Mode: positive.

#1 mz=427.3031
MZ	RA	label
115.0713	0.064
123.0780	0.071	C6H12NaO+
133.0979	0.071
165.0878	0.087	C8H14NaO2+
201.1245	0.084
221.1511	0.064	C12H22NaO2+
337.3325	0.077
382.2686	0.058
425.3665	0.074
427.3005	1.000	precursor
Result: Best ion formula, uncertain: C22H44NaO6+. RT 9.6 min.
Possible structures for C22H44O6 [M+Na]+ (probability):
26% 2-hexadecoxy-6-(hydroxymethyl)oxane-3,4,5-triol, CCCCCCCCCCCCCCCCOC1OC(CO)C(O)C(O)C1O
74% something else

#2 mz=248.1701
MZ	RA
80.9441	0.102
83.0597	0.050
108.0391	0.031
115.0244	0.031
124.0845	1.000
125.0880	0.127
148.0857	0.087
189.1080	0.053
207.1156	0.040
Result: Best ion formula, uncertain: C12H19N6+. What was isolated is the M+1 isotope of that ion. RT 9.7 min.

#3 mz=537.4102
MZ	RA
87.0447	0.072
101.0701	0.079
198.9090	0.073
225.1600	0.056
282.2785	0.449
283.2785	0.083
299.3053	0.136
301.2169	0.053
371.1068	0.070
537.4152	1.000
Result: Best ion formula, uncertain: C30H58NaO6+. Another ion of the same compound would help confirm this. RT 9.3 min.

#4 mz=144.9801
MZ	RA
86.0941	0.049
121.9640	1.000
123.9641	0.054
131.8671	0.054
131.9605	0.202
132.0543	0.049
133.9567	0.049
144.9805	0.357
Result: Likely inorganic or metal-containing ion. RT 9.8 min.

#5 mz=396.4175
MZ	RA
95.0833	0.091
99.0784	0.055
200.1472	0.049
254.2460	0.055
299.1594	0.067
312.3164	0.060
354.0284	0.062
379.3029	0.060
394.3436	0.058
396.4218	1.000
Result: Best ion formula, uncertain: C26H54NO+. This scan alone may not settle the call. RT 9.4 min.

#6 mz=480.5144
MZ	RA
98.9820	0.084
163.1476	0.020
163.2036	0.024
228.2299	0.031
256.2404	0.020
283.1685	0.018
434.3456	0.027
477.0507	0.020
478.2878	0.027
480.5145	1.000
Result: Best ion formula, uncertain: C32H66NO+. This scan alone may not settle the call. RT 9.5 min.

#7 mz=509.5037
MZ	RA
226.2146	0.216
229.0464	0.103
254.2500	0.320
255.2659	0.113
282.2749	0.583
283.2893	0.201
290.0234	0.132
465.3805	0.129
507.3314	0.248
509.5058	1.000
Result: Best ion formula, uncertain: C32H65N2O2+. This scan alone may not settle the call. RT 9.7 min.

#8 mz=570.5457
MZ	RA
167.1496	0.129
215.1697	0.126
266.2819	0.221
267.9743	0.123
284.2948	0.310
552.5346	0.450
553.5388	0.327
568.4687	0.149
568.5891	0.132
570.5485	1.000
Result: Likely formula C35H71NO4 ([M+H]+, ion C35H72NO4+). RT 9.7 min.

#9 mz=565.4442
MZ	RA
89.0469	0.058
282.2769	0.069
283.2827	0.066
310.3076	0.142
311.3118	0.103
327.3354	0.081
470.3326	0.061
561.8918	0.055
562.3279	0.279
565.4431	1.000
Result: Best ion formula, uncertain: C32H62NaO6+. Another ion of the same compound would help confirm this. RT 9.8 min.

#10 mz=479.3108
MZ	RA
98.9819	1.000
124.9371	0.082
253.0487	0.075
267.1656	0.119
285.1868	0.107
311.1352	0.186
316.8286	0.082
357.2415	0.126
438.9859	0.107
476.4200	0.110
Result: Best ion formula, uncertain: C24H48O7P+. This scan alone may not settle the call. RT 9.8 min.

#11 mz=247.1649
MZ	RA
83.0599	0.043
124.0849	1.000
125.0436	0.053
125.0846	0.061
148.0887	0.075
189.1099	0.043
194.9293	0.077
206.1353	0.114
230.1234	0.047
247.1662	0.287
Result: Best ion formula, uncertain: C12H19N6+. This scan alone may not settle the call. Some main peaks are unassigned, so the spectrum may be mixed. RT 9.6 min.

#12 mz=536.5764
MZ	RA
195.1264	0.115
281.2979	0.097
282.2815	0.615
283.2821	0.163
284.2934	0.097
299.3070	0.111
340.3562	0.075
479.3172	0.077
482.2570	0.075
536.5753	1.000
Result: Best ion formula, uncertain: C36H74NO+. This scan alone may not settle the call. RT 9.6 min.

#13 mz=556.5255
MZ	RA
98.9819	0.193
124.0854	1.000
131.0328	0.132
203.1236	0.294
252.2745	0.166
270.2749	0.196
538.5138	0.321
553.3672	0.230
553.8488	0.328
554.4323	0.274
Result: Neutral losses: H2O to 538.5138. RT 9.4 min.

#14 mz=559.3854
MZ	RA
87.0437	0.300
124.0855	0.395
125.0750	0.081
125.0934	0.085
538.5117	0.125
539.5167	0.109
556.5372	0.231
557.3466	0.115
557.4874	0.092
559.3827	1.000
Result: Low-mass fragments fit 87.0437 C4H7O2+. RT 9.3 min.

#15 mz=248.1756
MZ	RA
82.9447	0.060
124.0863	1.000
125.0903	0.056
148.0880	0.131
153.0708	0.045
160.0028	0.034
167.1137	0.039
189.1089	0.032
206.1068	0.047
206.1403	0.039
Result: Low-mass fragments fit 124.0863 C6H10N3+. Formula candidates: C14H22N3O+ (score 0.21, explains 49%). RT 9.8 min.

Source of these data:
Source: Homo sapiens
Acquired on: maXis impact HD
Study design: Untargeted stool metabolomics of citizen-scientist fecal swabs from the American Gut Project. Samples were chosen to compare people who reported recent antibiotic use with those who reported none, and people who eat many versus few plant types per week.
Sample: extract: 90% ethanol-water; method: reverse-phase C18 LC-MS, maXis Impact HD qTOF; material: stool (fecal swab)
Title: American Gut Phase 1 - Metabolomics
Keywords: human, stool, fecal, metabolome
Repository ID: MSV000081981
